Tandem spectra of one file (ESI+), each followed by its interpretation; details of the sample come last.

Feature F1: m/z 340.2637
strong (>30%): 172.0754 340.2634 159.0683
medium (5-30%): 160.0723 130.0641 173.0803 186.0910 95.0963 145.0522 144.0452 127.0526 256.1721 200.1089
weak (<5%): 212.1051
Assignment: Formula candidates: C23H34NO+ (score 0.81, explains 45%). If right, neutral C23H33NO, [M+H]+. Under C23H34NO+: fragment formulas: 186.0910 C12H12NO+, 172.0754 C11H10NO+, 144.0452 C9H6NO+. tR 18.2 min.

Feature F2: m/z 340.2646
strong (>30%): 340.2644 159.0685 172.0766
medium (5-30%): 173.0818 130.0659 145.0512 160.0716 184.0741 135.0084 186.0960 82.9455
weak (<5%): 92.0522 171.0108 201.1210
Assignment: Formula candidates: C23H34NO+ (score 0.42, explains 35%). Small ions: 130.0659 C9H8N+. Often a marker: 130.0659 (indole methylene); isomers are possible. tR 18.2 min.

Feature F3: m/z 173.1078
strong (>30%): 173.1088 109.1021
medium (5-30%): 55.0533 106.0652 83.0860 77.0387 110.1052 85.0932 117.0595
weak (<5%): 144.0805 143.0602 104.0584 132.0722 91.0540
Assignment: Best ion formula, uncertain: C11H13N2+. A better scan would help confirm this. tR 18.2 min.

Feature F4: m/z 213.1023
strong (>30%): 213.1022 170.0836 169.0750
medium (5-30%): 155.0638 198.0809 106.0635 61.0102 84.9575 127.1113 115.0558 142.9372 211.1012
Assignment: [M+H]+ of C13H12N2O; best candidate, uncertain: Harmine, COc1ccc2c(c1)[nH]c1c(C)nccc12. tR 18.2 min.

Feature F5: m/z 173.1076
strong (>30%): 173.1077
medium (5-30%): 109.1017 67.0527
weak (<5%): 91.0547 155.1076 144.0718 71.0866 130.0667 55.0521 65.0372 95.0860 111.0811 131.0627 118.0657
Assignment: Ion formula C11H13N2+; adduct and structure open. A better scan would help confirm this. tR 18.2 min.

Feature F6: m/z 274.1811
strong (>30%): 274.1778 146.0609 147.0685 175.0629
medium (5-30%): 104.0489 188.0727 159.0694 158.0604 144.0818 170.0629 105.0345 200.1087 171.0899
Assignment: Formula candidates: C17H24NO2+ (score 0.51, explains 44%). If right, neutral C17H23NO2, [M+H]+. Under C17H24NO2+: main product ions: 158.0604 C10H8NO+, 146.0609 C9H8NO+, 144.0818 C10H10N+, 105.0345 C7H5O+, 104.0489 C7H6N+. tR 18.2 min.

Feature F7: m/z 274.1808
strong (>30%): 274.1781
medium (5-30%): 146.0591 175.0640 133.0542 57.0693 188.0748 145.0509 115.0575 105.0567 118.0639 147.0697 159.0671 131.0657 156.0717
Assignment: Small ions: 57.0693 C4H9+. tR 18.2 min.

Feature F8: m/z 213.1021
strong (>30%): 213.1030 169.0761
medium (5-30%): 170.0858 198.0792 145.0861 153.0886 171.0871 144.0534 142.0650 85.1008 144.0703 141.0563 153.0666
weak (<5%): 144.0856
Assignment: Ion formula C13H13N2O+; adduct and structure open. A better scan would help confirm this. tR 18.2 min.

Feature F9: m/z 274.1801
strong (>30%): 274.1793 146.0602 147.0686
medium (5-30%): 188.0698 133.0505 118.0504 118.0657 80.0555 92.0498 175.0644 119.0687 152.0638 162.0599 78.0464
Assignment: C17H24NO2+; most likely C17H23NO2 as [M+H]+. No structure assigned. tR 18.2 min.

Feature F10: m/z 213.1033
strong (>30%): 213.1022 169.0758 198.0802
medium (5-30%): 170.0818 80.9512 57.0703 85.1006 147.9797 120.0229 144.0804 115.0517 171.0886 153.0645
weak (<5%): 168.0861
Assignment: Ion formula C13H13N2O+; adduct and structure open. A better scan would help confirm this. tR 18.2 min.

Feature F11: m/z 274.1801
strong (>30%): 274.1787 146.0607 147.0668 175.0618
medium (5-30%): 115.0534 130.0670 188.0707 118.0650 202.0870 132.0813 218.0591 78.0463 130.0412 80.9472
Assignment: Small ions: 132.0813 C9H10N+, 118.0650 C8H8N+. tR 18.2 min.

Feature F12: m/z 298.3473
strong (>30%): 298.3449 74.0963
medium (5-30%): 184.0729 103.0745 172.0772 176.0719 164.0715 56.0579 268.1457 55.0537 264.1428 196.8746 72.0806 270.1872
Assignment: Small ions: 74.0963 C4H12N+, 72.0806 C4H10N+, 55.0537 C4H7+. tR 18.2 min.

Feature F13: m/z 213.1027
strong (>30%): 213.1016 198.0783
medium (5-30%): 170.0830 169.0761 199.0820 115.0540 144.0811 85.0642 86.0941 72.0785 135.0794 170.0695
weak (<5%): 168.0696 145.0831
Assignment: [M+H]+ of C13H12N2O; a weak lead is Harmine, COc1ccc2c(c1)[nH]c1c(C)nccc12 or something close to it. tR 18.2 min.
Possible structures for C13H12N2O [M+H]+ (probability): Harmine, COc1ccc2c(c1)[nH]c1c(C)nccc12, p=0.43; 6-Methoxyharman, COc1ccc2[nH]c3c(C)nccc3c2c1, p=0.10; not listed, p=0.47
Assigned peaks: 213.1016 C13H13N2O+ precursor; 198.0783 C12H10N2O+•; 169.0761 C11H9N2+ (C2H4O lost); 144.0811 C10H10N+ (C3H3NO lost); 115.0540 C9H7+ (C4H6N2O lost); 85.0642 C5H9O+ (C8H4N2 lost)

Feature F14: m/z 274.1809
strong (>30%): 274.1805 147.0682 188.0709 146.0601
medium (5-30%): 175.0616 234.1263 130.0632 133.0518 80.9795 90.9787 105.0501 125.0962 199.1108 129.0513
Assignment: C17H24NO2+; most likely C17H23NO2 as [M+H]+. No structure assigned. tR 18.2 min.
Assigned peaks: 274.1805 C17H24NO2+ precursor; 188.0709 C11H10NO2+ (C6H14 lost); 147.0682 C9H9NO+•; 146.0601 C9H8NO+ (C8H16O lost); 133.0518 C8H7NO+•; 125.0962 C8H13O+ (C9H11NO lost)

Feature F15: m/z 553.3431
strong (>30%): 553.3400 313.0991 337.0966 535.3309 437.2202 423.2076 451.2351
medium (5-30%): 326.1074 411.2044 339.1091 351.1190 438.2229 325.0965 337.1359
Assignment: Unknown. tR 18.2 min.

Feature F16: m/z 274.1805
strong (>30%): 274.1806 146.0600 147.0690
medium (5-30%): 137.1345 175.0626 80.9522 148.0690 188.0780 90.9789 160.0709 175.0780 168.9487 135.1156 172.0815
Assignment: C17H24NO2+; most likely C17H23NO2 as [M+H]+. No structure assigned. tR 18.2 min.

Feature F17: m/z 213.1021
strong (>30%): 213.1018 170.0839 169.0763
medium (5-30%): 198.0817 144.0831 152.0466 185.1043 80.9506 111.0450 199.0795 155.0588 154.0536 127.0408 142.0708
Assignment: Ion formula C13H13N2O+; adduct and structure open. A better scan would help confirm this. tR 18.3 min.

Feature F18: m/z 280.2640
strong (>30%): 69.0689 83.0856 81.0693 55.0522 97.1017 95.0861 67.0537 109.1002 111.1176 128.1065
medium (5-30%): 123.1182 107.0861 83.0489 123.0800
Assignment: Ion formula C18H34NO+; adduct and structure open. tR 18.3 min.
Assigned peaks: 128.1065 C7H14NO+ (C11H20 lost); 123.0800 C8H11O+ (C10H23N lost); 111.1176 C8H15+ (C10H19NO lost); 107.0861 C8H11+ (C10H23NO lost); 97.1017 C7H13+ (C11H21NO lost); 95.0861 C7H11+ (C11H23NO lost); 83.0856 C6H11+ (C12H23NO lost); 83.0489 C5H7O+ (C13H27N lost); 81.0693 C6H9+ (C12H25NO lost); 67.0537 C5H7+

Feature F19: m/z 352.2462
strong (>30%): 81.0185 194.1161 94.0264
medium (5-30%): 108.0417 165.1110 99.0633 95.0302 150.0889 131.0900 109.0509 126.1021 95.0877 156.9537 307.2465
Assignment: C18H35NNaO4+; most likely C18H35NO4 as [M+Na]+. No structure assigned. A better scan would help confirm this. tR 18.3 min.
Possible structures for C18H35NO4 [M+Na]+ (probability): CCCCCCCCC1OOC(CCCCCCCC(N)=O)O1 (in silico), p=0.11; not listed, p=0.89
Assigned peaks: 194.1161 C9H17NNaO2+ (C9H18O2 lost); 150.0889 C7H13NNaO+; 108.0417 C4H7NNaO+; 94.0264 C3H5NNaO+; 81.0185 CH5O4+

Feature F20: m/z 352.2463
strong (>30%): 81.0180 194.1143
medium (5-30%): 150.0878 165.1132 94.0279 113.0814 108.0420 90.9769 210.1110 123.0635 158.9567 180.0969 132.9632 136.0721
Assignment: Best ion formula, uncertain: C18H35NNaO4+. A better scan would help confirm this. tR 18.3 min.

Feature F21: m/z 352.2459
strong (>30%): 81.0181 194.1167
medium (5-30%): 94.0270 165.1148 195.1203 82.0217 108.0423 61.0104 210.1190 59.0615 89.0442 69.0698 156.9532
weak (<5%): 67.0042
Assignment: C18H35NNaO4+; most likely C18H35NO4 as [M+Na]+. No structure assigned. A better scan would help confirm this. tR 18.3 min.
Possible structures for C18H35NO4 [M+Na]+ (probability): CCCCCCCCC1OOC(CCCCCCCC(N)=O)O1 (in silico), p=0.11; not listed, p=0.89
Assigned peaks: 165.1148 C10H15NO+•; 108.0423 C4H7NNaO+; 94.0270 C3H5NNaO+; 81.0181 CH5O4+; 69.0698 C5H9+

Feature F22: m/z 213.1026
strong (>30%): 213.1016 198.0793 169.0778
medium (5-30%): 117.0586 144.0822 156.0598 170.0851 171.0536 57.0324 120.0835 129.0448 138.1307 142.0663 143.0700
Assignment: C13H13N2O+; most likely C13H12N2O as [M+H]+. No structure assigned. tR 18.3 min.

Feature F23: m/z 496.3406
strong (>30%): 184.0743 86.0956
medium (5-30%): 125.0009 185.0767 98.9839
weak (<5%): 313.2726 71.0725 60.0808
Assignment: Ion formula C24H51NO7P+; adduct and structure open. A better scan would help confirm this. tR 18.3 min.
Assigned peaks: 184.0743 C5H15NO4P+; 125.0009 C2H6O4P+; 98.9839 H4O4P+

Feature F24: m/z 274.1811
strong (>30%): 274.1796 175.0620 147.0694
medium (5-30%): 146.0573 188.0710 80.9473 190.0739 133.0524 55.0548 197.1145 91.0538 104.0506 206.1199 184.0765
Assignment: Ion formula C17H24NO2+; adduct and structure open. A better scan would help confirm this. tR 18.3 min.

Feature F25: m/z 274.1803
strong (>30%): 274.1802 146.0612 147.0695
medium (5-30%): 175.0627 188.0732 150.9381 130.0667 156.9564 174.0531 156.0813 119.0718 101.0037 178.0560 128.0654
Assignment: C17H24NO2+; most likely C17H23NO2 as [M+H]+. No structure assigned. tR 18.3 min.

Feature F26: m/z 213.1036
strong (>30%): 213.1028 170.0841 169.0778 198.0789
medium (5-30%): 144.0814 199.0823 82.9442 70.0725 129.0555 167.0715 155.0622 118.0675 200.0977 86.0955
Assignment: Small ions: 144.0814 C10H10N+. tR 18.3 min.

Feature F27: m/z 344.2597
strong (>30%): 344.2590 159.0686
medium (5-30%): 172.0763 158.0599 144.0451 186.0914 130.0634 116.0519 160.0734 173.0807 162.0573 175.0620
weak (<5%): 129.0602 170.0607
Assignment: Best ion formula, uncertain: C22H34NO2+. A better scan would help confirm this. tR 18.3 min.
Assigned peaks: 344.2590 C22H34NO2+ precursor; 186.0914 C12H12NO+ (C10H22O lost); 172.0763 C11H10NO+ (C11H24O lost); 170.0607 C11H8NO+ (C11H26O lost); 159.0686 C10H9NO+•; 158.0599 C10H8NO+ (C12H26O lost); 144.0451 C9H6NO+

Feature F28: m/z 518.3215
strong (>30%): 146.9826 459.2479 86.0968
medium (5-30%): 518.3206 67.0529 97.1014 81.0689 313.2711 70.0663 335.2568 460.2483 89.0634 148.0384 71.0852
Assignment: A weak lead: LPC 16:0, C24H50NO7P, [M+Na]+. tR 18.4 min.
Assigned peaks: 518.3206 C24H50NNaO7P+ precursor; 459.2479 C21H41NaO7P+ (C3H9N lost); 335.2568 C19H36NaO3+ (C5H14NO4P lost); 146.9826 C2H5NaO4P+; 97.1014 C7H13+; 86.0968 C5H12N+; 71.0852 C5H11+

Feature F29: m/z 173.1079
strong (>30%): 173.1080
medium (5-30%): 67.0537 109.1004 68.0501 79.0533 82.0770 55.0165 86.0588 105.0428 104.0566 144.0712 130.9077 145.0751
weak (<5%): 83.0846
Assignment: Ion formula C11H13N2+; adduct and structure open. A better scan would help confirm this. tR 18.4 min.

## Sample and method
Species: Pseudomonas aeruginosa
Acquired on: timsTOF Pro
Sample metadata: method: reversed-phase C18 LC-MS, ESI positive, timsTOF Pro; time: grown to OD600 about 2; extract: methanol; medium: LB medium; material: bacterial cell pellet; strain: isolate MHH16563
Study: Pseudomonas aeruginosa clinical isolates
Tags: Pseudomonas aeruginosa
